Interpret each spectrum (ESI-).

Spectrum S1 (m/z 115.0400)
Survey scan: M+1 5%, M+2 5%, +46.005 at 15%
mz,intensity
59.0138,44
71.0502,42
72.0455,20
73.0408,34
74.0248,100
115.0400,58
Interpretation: Assigned ions: 71.0502 C4H7O-, 59.0138 C2H3O2-. Likely formula C5H8O3 ([M-H]-, ion C5H7O3-). RT = 11.4 min Energy setting: 40.

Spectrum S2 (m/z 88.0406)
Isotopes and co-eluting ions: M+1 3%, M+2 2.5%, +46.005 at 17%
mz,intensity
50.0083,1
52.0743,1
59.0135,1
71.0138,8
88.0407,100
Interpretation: Fragments: 71.0138 C3H3O2-, 59.0135 C2H3O2-. [M-H]- of C3H7NO2; a weak lead is Alanine, CC(N)C(=O)O or something close to it. RT = 11.4 min Energy setting: 40.
Candidates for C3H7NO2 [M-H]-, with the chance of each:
- Alanine, CC(N)C(=O)O (0.29)
- beta-Alanine, NCCC(=O)O (0.28)
- Lactamide, CC(O)C(N)=O (0.05)
- something else (0.38)

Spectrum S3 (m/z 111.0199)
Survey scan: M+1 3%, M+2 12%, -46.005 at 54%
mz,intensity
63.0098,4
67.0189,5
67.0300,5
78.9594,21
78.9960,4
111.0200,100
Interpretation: Tentative composition C4H3N2O2-. RT = 11.4 min Energy setting: 40.

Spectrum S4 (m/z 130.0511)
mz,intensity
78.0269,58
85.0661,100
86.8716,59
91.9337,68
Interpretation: Tentative composition C5H8NO3-. The spectrum may be mixed. RT = 11.4 min Energy setting: 40.

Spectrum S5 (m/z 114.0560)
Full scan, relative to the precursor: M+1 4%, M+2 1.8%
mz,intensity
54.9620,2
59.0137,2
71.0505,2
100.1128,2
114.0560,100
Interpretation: Fragment formulas: 71.0505 C4H7O-, 59.0137 C2H3O2-. Likely formula C5H9NO2 ([M-H]-, ion C5H8NO2-). RT = 11.4 min Energy setting: 40.

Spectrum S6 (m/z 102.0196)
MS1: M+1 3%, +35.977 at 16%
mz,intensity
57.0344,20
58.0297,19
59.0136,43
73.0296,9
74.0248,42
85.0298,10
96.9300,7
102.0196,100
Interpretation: Fragments: 74.0248 C2H4NO2-, 59.0136 C2H3O2-, 58.0297 C2H4NO-. Tentatively N-formylglycine, O=CNCC(=O)O (C3H5NO3, [M-H]-). Likely class: Carboxylic acids and derivatives. RT = 11.4 min Energy setting: 40.
Candidates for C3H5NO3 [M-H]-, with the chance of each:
- N-formylglycine, O=CNCC(=O)O (0.70)
- something else (0.30)

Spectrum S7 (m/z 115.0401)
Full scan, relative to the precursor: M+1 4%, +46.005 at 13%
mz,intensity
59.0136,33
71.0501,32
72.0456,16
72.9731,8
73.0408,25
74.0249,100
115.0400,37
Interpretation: Fragments: 71.0501 C4H7O-, 59.0136 C2H3O2-. Likely formula C5H8O3 ([M-H]-, ion C5H7O3-). RT = 11.6 min Energy setting: 40.

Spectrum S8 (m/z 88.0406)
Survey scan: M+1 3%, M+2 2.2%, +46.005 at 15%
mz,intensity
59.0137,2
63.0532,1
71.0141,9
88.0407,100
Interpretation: Assigned ions: 71.0141 C3H3O2-, 59.0137 C2H3O2-. Likely formula C3H7NO2 ([M-H]-, ion C3H6NO2-). RT = 11.6 min Energy setting: 40.
Candidates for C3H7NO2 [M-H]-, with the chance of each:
- Alanine, CC(N)C(=O)O (0.08)
- beta-Alanine, NCCC(=O)O (0.04)
- 3-amino-2-hydroxypropanal, NCC(O)C=O (in silico) (0.03)
- something else (0.85)

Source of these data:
Source: Mus musculus
Instrument: Thermo Q Exactive Orbitrap
Run details: extract: 80% methanol; material: T cells; chromatography: HILIC; XBridge Amide (100 x 4.6mm,3.5um)
